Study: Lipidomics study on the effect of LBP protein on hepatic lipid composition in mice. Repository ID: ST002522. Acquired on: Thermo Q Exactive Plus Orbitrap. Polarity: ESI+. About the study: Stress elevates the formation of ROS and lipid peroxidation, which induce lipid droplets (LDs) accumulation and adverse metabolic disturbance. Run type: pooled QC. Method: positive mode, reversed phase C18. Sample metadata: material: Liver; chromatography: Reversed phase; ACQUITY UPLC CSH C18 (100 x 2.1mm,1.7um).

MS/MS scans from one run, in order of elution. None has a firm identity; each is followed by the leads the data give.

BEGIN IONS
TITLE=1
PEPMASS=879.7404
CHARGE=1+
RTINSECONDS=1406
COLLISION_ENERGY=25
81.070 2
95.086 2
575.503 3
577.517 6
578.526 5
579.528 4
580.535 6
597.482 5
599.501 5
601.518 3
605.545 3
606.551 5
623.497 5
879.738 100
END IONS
The ion is C55H100NaO6+. A better scan would help confirm this.

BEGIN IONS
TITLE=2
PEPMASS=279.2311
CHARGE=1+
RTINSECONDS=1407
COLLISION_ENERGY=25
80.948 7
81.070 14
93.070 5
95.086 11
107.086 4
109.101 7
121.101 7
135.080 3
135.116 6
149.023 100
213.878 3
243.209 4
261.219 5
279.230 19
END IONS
The ion is C18H31O2+. The spectrum may be mixed.

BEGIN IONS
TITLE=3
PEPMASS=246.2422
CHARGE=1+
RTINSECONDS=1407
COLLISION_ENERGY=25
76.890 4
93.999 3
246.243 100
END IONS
Best ion formula, uncertain: C14H32NO2+. A better scan would help confirm this.

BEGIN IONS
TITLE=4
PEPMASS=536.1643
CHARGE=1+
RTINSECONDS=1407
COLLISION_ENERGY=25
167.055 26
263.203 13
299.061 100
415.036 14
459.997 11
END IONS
Reads as siloxane background ion. A better scan would help confirm this.

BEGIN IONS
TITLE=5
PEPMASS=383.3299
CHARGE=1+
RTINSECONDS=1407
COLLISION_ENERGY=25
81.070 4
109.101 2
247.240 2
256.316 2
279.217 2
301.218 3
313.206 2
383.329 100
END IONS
The ion is C27H43O+. A better scan would help confirm this.

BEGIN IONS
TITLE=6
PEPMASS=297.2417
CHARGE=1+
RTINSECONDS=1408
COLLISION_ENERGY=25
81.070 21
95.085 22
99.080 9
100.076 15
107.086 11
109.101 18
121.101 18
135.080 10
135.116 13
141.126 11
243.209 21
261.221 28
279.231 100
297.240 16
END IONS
The ion is C18H33O3+.

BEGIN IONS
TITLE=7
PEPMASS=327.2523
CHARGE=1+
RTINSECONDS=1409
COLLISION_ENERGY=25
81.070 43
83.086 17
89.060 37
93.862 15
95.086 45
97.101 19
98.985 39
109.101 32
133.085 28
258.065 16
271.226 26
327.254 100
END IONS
Best ion formula, uncertain: C19H35O4+.
Annotated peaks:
- m/z 327.254 C19H35O4+ precursor
- m/z 271.226 C16H31O3+ loss of C3H4O
- m/z 109.101 C8H13+
- m/z 97.101 C7H13+
- m/z 95.086 C7H11+
- m/z 83.086 C6H11+
- m/z 81.070 C6H9+

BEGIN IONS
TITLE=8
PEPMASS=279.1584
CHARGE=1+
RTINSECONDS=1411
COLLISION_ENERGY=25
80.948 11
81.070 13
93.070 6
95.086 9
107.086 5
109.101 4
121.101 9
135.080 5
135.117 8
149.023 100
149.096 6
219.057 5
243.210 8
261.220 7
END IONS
Likely formula C16H22O4 ([M+H]+, ion C16H23O4+). The spectrum may be mixed.
Annotated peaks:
- m/z 149.096 C10H13O+ loss of C6H10O3
- m/z 149.023 C8H5O3+ loss of C8H18O
- m/z 135.117 C10H15+ loss of C6H8O4
- m/z 135.080 C9H11O+ loss of C7H12O3
- m/z 121.101 C9H13+ loss of C7H10O4
- m/z 109.101 C8H13+ loss of C8H10O4
- m/z 107.086 C8H11+ loss of C8H12O4
- m/z 95.086 C7H11+ loss of C9H12O4
- m/z 93.070 C7H9+ loss of C9H14O4
- m/z 81.070 C6H9+ loss of C10H14O4
Candidates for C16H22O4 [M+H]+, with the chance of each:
- 0.09 Dibutyl phthalate, CCCCOC(=O)c1ccccc1C(=O)OCCCC
- 0.03 Octyl hydrogen phthalate, CCCCCCCCOC(=O)c1ccccc1C(=O)O
- 0.88 none of these

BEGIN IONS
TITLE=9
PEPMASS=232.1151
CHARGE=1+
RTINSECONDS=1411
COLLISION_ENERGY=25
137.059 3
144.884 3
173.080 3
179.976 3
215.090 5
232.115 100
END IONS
Best ion formula, uncertain: C8H19NNaO5+. This ion alone may not settle the call.

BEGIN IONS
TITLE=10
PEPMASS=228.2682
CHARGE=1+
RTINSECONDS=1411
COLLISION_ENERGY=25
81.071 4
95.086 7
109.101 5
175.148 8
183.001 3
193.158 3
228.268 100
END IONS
Best ion formula, uncertain: C15H34N+. The spectrum may be mixed.

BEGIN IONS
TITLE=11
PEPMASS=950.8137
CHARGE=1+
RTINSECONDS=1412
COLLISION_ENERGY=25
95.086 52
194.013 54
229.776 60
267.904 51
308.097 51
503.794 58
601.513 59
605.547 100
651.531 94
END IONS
Best ion formula, uncertain: C61H108NO6+.

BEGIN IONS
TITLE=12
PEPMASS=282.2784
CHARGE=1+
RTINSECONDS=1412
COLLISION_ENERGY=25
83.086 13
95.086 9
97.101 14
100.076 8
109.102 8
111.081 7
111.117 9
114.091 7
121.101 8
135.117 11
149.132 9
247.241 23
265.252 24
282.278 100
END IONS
The ion is C18H36NO+.
Annotated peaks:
- m/z 282.278 C18H36NO+ precursor
- m/z 149.132 C11H17+ loss of C7H19NO
- m/z 135.117 C10H15+ loss of C8H21NO
- m/z 121.101 C9H13+ loss of C9H23NO
- m/z 114.091 C6H12NO+ loss of C12H24
- m/z 111.117 C8H15+ loss of C10H21NO
- m/z 111.081 C7H11O+ loss of C11H25N
- m/z 109.102 C8H13+ loss of C10H23NO
- m/z 100.076 C5H10NO+ loss of C13H26
- m/z 97.101 C7H13+ loss of C11H23NO
- m/z 95.086 C7H11+ loss of C11H25NO
- m/z 83.086 C6H11+ loss of C12H25NO

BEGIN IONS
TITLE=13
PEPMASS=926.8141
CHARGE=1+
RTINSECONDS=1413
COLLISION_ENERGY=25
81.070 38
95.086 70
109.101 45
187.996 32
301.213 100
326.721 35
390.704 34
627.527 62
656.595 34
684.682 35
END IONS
Best ion formula, uncertain: C59H108NO6+.

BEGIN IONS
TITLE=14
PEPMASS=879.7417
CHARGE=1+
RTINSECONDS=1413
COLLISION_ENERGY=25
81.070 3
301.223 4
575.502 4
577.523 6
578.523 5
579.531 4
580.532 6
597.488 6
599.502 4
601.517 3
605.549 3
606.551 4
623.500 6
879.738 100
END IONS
Likely formula C55H100O6 ([M+Na]+, ion C55H100NaO6+). A better scan would help confirm this.
Annotated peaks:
- m/z 879.738 C55H100NaO6+ precursor
- m/z 623.500 C39H68NaO4+
- m/z 601.517 C37H70NaO4+
- m/z 599.502 C37H68NaO4+
- m/z 579.531 C35H72NaO4+
- m/z 575.502 C35H68NaO4+
- m/z 81.070 C6H9+

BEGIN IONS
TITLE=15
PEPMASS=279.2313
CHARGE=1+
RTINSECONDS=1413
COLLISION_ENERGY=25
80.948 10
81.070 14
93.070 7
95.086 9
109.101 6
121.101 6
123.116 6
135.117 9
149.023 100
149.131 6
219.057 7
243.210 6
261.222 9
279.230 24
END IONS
The ion is C18H31O2+. The spectrum may be mixed.

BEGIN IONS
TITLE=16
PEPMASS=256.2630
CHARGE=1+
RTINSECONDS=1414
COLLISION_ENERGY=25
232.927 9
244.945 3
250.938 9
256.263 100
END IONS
Best ion formula, uncertain: C16H34NO+. This ion alone may not settle the call.

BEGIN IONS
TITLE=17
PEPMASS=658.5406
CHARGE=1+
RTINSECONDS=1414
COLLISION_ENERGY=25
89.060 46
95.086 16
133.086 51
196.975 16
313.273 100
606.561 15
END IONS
Likely formula C41H68O5 ([M+NH4]+, ion C41H72NO5+). Class: Glycerolipids. A better scan would help confirm this.
Annotated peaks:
- m/z 313.273 C19H37O3+
- m/z 95.086 C7H11+

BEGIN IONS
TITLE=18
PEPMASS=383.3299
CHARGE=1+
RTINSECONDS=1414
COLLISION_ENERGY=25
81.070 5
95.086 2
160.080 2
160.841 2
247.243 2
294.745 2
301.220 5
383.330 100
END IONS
Best ion formula, uncertain: C27H43O+. A better scan would help confirm this.

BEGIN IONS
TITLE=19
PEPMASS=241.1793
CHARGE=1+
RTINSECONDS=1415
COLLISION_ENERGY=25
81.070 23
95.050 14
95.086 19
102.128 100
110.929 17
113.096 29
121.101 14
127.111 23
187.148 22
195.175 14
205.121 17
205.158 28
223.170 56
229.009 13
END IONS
The ion is C14H25O3+.
Annotated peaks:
- m/z 223.170 C14H23O2+ loss of H2O
- m/z 195.175 C13H23O+ loss of CH2O2
- m/z 187.148 C14H19+ loss of 3 H2O
- m/z 127.111 C8H15O+ loss of C6H10O2
- m/z 121.101 C9H13+ loss of C5H12O3
- m/z 113.096 C7H13O+ loss of C7H12O2
- m/z 95.086 C7H11+ loss of C7H14O3
- m/z 95.050 C6H7O+ loss of C8H18O2
- m/z 81.070 C6H9+ loss of C8H16O3

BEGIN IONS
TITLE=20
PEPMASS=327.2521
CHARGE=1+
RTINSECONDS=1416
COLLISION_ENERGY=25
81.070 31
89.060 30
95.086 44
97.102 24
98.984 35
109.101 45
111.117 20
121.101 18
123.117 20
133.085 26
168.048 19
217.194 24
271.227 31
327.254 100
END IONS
Best ion formula, uncertain: C19H35O4+.
Annotated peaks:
- m/z 327.254 C19H35O4+ precursor
- m/z 271.227 C16H31O3+ loss of C3H4O
- m/z 123.117 C9H15+
- m/z 121.101 C9H13+
- m/z 111.117 C8H15+
- m/z 109.101 C8H13+
- m/z 97.102 C7H13+
- m/z 95.086 C7H11+
- m/z 81.070 C6H9+

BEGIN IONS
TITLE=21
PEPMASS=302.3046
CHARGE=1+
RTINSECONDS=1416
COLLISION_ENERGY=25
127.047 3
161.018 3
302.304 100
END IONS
Best ion formula, uncertain: C18H40NO2+. A better scan would help confirm this.

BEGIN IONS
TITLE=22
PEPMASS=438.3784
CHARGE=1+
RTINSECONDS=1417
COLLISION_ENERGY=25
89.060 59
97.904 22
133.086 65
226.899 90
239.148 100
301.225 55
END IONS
The ion is C23H52NO6+. A better scan would help confirm this.

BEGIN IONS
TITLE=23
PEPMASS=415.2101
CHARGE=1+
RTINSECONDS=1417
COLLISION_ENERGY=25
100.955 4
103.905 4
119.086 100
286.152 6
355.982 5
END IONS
Best ion formula, uncertain: C24H31O6+.
Annotated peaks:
- m/z 119.086 C9H11+
Candidates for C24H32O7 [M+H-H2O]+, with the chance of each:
- 0.30 Schizandrin, COc1cc2c(c(OC)c1OC)-c1c(cc(OC)c(OC)c1OC)CC(C)(O)C(C)C2
- 0.70 none of these

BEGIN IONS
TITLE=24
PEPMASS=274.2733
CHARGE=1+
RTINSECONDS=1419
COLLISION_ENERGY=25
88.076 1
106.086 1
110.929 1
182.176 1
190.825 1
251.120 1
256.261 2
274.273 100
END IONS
The ion is C16H36NO2+.

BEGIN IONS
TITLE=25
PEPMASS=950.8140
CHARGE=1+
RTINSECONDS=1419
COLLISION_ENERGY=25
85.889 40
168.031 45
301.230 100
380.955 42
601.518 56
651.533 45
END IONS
Best ion formula, uncertain: C61H108NO6+.

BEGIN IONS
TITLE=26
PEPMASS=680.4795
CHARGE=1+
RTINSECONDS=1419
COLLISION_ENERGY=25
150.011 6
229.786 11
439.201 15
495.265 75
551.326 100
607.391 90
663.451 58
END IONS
The ion is C42H67NO4P+. This ion alone may not settle the call.

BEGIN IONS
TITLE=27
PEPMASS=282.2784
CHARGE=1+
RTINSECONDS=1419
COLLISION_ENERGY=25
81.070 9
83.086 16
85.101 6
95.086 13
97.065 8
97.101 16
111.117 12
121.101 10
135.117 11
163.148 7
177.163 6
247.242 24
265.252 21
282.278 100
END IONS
The ion is C18H36NO+.
Annotated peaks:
- m/z 282.278 C18H36NO+ precursor
- m/z 247.242 C18H31+ loss of H2O + NH3
- m/z 135.117 C10H15+ loss of C8H21NO
- m/z 121.101 C9H13+ loss of C9H23NO
- m/z 111.117 C8H15+ loss of C10H21NO
- m/z 97.101 C7H13+ loss of C11H23NO
- m/z 97.065 C6H9O+ loss of C12H27N
- m/z 95.086 C7H11+ loss of C11H25NO
- m/z 85.101 C6H13+ loss of C12H23NO
- m/z 83.086 C6H11+ loss of C12H25NO
- m/z 81.070 C6H9+

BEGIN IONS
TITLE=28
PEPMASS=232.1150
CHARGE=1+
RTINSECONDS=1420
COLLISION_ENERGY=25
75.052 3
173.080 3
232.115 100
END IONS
[M+Na]+ of C8H19NO5, probably bis-tris, OCCN(CCO)C(CO)(CO)CO. This ion alone may not settle the call.
Annotated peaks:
- m/z 232.115 C8H19NNaO5+ precursor
- m/z 173.080 C8H13O4+ loss of H6NNaO

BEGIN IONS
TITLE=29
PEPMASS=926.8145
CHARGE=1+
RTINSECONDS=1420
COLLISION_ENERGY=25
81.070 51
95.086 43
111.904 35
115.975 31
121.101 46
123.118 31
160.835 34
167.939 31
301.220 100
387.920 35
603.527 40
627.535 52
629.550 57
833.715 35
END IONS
The ion is C59H108NO6+.
